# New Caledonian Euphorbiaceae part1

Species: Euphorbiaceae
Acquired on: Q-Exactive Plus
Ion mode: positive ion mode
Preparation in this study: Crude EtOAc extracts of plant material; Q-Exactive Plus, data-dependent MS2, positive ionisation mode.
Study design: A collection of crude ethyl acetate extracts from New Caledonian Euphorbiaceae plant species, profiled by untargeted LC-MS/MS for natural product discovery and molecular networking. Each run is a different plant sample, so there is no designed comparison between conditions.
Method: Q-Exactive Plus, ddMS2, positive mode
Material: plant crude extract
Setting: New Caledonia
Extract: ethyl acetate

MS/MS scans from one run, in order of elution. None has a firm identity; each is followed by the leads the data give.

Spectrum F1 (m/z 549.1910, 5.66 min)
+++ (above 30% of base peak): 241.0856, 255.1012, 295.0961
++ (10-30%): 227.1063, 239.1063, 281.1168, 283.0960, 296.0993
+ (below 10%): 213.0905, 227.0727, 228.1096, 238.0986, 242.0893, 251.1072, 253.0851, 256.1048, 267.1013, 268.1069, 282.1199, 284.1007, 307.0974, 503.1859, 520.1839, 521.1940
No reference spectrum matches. No confident formula.

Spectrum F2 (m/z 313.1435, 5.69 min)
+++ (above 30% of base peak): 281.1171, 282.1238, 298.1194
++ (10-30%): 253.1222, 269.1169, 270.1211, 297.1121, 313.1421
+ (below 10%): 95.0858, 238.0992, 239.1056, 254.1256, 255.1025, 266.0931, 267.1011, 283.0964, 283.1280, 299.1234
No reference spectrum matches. No confident formula.

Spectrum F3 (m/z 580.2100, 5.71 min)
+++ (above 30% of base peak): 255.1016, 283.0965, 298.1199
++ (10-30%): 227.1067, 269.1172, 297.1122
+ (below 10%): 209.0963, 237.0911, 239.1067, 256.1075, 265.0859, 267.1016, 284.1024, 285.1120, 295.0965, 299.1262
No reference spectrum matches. No confident formula.

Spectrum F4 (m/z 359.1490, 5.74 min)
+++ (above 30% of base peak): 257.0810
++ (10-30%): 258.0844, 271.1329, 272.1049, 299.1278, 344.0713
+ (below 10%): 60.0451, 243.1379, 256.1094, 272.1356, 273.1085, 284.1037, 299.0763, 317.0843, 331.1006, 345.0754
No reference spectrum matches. No confident formula.

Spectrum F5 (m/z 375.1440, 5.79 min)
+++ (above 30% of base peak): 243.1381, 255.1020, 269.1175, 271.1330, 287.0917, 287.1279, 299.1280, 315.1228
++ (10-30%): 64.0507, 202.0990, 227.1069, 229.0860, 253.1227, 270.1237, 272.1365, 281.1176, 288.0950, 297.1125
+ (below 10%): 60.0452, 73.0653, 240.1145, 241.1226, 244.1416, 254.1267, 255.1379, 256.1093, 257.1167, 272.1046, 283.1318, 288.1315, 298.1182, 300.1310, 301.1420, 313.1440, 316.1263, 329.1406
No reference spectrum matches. No confident formula. Low-mass fragments fit 60.0452 C2H6NO+.

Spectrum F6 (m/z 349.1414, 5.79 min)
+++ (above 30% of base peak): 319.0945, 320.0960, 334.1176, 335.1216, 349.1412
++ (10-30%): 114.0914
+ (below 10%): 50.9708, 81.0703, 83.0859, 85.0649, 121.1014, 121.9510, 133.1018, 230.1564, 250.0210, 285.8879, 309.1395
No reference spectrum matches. No confident formula. Low-mass fragments fit 133.1018 C10H13+, 121.1014 C9H13+, 83.0859 C6H11+, 81.0703 C6H9+.

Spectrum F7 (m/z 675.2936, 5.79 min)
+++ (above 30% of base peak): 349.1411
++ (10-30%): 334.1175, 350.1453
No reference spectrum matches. No confident formula.

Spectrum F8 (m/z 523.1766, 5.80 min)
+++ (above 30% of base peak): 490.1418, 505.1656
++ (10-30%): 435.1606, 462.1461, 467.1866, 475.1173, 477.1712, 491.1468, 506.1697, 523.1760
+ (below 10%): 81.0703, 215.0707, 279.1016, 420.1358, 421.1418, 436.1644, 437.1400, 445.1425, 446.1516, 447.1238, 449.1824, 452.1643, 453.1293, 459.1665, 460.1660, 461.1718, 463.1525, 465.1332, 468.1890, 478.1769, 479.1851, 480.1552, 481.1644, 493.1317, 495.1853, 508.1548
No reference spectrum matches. No confident formula.

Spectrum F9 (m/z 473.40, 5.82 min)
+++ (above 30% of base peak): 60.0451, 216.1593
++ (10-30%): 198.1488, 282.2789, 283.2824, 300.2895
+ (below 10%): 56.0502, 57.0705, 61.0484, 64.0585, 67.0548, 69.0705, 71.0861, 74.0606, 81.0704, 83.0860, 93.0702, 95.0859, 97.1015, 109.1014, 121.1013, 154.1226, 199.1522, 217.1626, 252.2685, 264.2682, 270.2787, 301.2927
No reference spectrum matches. No confident formula. Low-mass fragments fit 109.1014 C8H13+, 95.0859 C7H11+, 81.0704 C6H9+, 74.0606 C3H8NO+, 60.0451 C2H6NO+, 56.0502 C3H6N+.

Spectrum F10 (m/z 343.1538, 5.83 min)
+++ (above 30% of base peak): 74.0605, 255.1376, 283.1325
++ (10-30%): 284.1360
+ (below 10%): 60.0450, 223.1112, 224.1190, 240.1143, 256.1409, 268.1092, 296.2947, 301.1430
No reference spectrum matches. No confident formula. Low-mass fragments fit 74.0605 C3H8NO+.

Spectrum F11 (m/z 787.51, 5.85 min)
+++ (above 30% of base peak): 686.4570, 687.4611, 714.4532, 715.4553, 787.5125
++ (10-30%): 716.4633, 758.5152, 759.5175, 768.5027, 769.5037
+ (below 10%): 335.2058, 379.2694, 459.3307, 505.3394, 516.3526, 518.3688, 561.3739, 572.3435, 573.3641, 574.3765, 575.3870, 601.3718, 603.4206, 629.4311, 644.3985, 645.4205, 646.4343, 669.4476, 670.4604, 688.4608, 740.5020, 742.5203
Tentatively Comptonellin C, C=CC(C)CC1NC(=O)C(CC(C)CC)N(C)C(=O)C(C)N(C)C(=O)C(C(C)CC)NC(=O)C(C(O)C(C)C)NC(=O)C(C)N(C)C(=O)C(C)N(C)C1=O or a related isomer (C39H69N7O8, [M+Na]+). The selected precursor is its M+1 isotope peak. Confidence 0.62.

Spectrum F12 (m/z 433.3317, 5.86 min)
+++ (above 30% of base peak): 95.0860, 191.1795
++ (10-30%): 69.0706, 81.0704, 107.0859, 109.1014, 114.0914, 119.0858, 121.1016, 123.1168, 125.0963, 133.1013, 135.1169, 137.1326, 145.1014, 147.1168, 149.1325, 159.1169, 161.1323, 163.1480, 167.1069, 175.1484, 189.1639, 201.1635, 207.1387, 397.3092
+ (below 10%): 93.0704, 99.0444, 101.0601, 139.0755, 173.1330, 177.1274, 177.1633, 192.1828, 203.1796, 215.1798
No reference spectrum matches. No confident formula. Low-mass fragments fit 173.1330 C13H17+, 163.1480 C12H19+, 161.1323 C12H17+, 159.1169 C12H15+, 149.1325 C11H17+, 147.1168 C11H15+, 145.1014 C11H13+, 137.1326 C10H17+, 135.1169 C10H15+, 133.1013 C10H13+, 123.1168 C9H15+, 121.1016 C9H13+, 119.0858 C9H11+, 109.1014 C8H13+, 107.0859 C8H11+, 101.0601 C5H9O2+, 99.0444 C5H7O2+, 95.0860 C7H11+, 93.0704 C7H9+, 81.0704 C6H9+, 69.0706 C5H9+.

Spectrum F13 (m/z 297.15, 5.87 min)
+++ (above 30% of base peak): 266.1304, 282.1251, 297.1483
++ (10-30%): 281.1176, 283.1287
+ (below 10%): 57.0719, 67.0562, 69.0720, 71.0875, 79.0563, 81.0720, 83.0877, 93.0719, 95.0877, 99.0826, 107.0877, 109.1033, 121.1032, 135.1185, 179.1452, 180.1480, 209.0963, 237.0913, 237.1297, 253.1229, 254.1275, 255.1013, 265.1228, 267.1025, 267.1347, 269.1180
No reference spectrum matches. No confident formula.

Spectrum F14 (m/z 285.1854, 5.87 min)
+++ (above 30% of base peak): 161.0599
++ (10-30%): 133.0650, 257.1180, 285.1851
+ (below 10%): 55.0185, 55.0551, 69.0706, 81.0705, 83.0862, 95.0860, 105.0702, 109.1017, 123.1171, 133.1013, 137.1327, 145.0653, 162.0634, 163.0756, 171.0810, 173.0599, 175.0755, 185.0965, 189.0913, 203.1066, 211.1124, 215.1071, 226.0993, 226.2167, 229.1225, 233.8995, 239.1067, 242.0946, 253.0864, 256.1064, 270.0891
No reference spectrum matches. No confident formula. Low-mass fragments fit 123.1171 C9H15+, 105.0702 C8H9+, 95.0860 C7H11+, 81.0705 C6H9+, 69.0706 C5H9+.

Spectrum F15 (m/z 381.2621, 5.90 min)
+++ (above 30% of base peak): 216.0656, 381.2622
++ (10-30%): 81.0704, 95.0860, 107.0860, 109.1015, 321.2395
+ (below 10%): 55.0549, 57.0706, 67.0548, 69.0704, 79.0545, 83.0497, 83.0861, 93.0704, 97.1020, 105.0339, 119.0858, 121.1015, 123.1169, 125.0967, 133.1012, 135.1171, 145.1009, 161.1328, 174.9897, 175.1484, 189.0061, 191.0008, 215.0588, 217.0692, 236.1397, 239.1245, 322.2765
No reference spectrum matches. No confident formula. Low-mass fragments fit 161.1328 C12H17+, 145.1009 C11H13+, 135.1171 C10H15+, 133.1012 C10H13+, 125.0967 C8H13O+, 123.1169 C9H15+, 121.1015 C9H13+, 119.0858 C9H11+, 109.1015 C8H13+, 107.0860 C8H11+, 97.1020 C7H13+, 95.0860 C7H11+, 93.0704 C7H9+, 83.0861 C6H11+, 83.0497 C5H7O+, 81.0704 C6H9+, 79.0545 C6H7+, 69.0704 C5H9+, 67.0548 C5H7+, 57.0706 C4H9+, 55.0549 C4H7+.

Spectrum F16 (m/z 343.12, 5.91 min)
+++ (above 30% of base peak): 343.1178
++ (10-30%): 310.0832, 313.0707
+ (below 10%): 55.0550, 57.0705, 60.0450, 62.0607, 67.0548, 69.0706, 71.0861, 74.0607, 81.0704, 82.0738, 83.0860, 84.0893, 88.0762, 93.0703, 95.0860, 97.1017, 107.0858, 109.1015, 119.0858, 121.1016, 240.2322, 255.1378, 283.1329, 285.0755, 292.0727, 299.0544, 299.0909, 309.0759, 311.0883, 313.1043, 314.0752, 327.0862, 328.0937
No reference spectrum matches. No confident formula. Low-mass fragments fit 121.1016 C9H13+, 119.0858 C9H11+, 109.1015 C8H13+, 107.0858 C8H11+, 97.1017 C7H13+, 95.0860 C7H11+, 93.0703 C7H9+, 88.0762 C4H10NO+, 83.0860 C6H11+, 81.0704 C6H9+, 74.0607 C3H8NO+, 71.0861 C5H11+, 69.0706 C5H9+, 67.0548 C5H7+, 62.0607 C2H8NO+, 60.0450 C2H6NO+, 57.0705 C4H9+, 55.0550 C4H7+.
